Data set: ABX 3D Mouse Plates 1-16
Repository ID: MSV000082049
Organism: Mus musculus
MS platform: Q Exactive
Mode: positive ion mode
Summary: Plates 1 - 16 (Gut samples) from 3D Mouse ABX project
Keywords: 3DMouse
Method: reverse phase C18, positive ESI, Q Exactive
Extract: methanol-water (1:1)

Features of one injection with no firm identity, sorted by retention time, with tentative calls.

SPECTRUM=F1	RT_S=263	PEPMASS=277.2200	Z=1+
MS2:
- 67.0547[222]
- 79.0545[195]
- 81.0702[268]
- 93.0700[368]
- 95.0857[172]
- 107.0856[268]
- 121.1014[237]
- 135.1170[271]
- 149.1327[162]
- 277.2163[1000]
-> Small ions: 67.0547 C5H7+. Formula candidates: C15H33O2S+ (91% of fragment height). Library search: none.

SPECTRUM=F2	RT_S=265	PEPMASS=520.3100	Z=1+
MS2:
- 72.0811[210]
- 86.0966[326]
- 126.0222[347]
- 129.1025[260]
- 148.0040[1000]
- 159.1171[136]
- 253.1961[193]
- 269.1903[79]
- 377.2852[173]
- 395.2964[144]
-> Small ions: 129.1025 C6H13N2O+, 86.0966 C5H12N+, 72.0811 C4H10N+. Commonly read as 86.0966 (leucine or isoleucine immonium), though other structures fit. No formula scored well. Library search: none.

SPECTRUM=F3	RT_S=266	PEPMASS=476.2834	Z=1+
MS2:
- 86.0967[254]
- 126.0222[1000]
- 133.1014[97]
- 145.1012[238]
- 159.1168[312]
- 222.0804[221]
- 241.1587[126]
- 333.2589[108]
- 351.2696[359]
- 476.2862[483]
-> Ion C27H42NO4S+, likely [M+H-2H2O]+ of C27H45NO6S; structure open. Class: Steroids and steroid derivatives. A better scan would help confirm this.
Candidates for C27H45NO6S [M+H-2H2O]+, with the chance of each: CC(C1CC1C(=O)NCCS(=O)(=O)O)C1CCC2C3C(O)CC4CC(O)CCC4(C)C3CCC12C, p=15%; CC(CC(C)C1CCC2C3C(=O)CC4CC(O)CCC4(C)C3CCC12C)C(=O)NCCS(=O)(=O)O, p=5%; CC(CCCC(=O)NCCS(=O)(=O)O)C1CCC2C3C=CC4CC(O)CCC4(C)C3CC(O)C12C (in silico), p=3%; not listed, p=77%
